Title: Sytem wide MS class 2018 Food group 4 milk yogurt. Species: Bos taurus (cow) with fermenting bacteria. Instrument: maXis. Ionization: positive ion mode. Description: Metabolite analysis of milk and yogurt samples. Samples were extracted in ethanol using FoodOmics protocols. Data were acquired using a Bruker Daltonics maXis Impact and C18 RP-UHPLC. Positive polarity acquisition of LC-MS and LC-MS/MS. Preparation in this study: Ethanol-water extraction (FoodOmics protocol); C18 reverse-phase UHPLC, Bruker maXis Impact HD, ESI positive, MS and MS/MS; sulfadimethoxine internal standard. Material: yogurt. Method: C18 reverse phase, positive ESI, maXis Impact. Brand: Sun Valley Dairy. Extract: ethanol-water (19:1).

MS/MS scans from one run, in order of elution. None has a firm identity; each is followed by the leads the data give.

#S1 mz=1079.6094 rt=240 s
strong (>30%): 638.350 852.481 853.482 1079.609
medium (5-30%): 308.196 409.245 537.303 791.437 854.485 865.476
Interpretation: Tentatively CCC(C)C(NC(=O)C(N)CC(N)=O)C(=O)N1CCCC1C(=O)N1CCCC1C(=O)NC(CC(C)C)C(=O)NC(C(=O)NC(CCC(N)=O)C(=O)NC(C(=O)N1CCCC1C(=O)NC(C(=O)O)C(C)C)C(C)O)C(C)O or a related isomer (C49H82N12O15, [M+H]+).
Structure candidates for C49H82N12O15 [M+H]+, most likely first: CCC(C)C(NC(=O)C(N)CC(N)=O)C(=O)N1CCCC1C(=O)N1CCCC1C(=O)NC(CC(C)C)C(=O)NC(C(=O)NC(CCC(N)=O)C(=O)NC(C(=O)N1CCCC1C(=O)NC(C(=O)O)C(C)C)C(C)O)C(C)O, p=22% | none of these, p=78%

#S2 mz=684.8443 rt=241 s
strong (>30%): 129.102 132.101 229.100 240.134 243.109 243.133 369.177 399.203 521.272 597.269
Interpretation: No confident match or formula.

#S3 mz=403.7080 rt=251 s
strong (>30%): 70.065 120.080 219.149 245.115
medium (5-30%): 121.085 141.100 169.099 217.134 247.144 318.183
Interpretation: Low-mass fragments fit 120.080 C8H10N+, 70.065 C4H8N+. Possible markers: 120.080 (phenylalanine immonium), 70.065 (proline immonium).

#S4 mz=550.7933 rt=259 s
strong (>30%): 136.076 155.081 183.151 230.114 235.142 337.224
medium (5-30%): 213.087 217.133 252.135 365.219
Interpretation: Low-mass fragments fit 136.076 C8H10NO+. Possible markers: 136.076 (tyrosine immonium).

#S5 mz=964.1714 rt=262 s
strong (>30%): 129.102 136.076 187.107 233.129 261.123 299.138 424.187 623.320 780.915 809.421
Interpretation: Low-mass fragments fit 136.076 C8H10NO+, 129.102 C6H13N2O+. Possible markers: 136.076 (tyrosine immonium).

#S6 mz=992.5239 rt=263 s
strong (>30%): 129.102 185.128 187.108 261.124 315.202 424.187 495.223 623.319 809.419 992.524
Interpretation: Low-mass fragments fit 129.102 C6H13N2O+.

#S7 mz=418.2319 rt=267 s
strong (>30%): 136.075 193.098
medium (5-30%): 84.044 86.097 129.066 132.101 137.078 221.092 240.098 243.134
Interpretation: Low-mass fragments fit 129.066 C5H9N2O2+, 86.097 C5H12N+, 84.044 C4H6NO+. Possible markers: 86.097 (leucine or isoleucine immonium).

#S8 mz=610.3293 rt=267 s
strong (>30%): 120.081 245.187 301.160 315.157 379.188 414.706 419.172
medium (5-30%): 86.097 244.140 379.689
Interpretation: Low-mass fragments fit 120.081 C8H10N+, 86.097 C5H12N+. Possible markers: 120.081 (phenylalanine immonium), 86.097 (leucine or isoleucine immonium).

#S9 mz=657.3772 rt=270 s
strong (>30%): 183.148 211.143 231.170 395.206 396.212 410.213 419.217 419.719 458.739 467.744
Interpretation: Not annotated.

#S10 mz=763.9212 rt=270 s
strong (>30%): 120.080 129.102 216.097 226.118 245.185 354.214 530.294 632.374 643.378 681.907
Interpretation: Low-mass fragments fit 120.080 C8H10N+. Possible markers: 120.080 (phenylalanine immonium).

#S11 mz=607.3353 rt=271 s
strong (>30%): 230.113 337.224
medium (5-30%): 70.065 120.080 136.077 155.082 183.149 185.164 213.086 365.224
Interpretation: Low-mass fragments fit 120.080 C8H10N+, 70.065 C4H8N+. Possible markers: 120.080 (phenylalanine immonium), 70.065 (proline immonium).

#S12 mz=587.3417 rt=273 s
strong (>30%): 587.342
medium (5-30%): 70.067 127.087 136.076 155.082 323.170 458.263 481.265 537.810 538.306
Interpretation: Low-mass fragments fit 136.076 C8H10NO+, 127.087 C6H11N2O+. Possible markers: 136.076 (tyrosine immonium).

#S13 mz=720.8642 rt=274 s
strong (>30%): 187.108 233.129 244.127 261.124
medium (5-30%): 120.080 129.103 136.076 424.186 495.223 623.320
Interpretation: Low-mass fragments fit 136.076 C8H10NO+, 129.103 C6H13N2O+, 120.080 C8H10N+. Possible markers: 136.076 (tyrosine immonium), 120.080 (phenylalanine immonium).

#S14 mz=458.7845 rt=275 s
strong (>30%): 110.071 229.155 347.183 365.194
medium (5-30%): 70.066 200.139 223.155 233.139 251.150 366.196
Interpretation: Low-mass fragments fit 110.071 C5H8N3+. Possible markers: 110.071 (histidine immonium).

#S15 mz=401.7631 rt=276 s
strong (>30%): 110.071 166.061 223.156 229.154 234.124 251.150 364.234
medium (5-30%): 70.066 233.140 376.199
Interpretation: Low-mass fragments fit 110.071 C5H8N3+, 70.066 C4H8N+. Possible markers: 110.071 (histidine immonium), 70.066 (proline immonium).
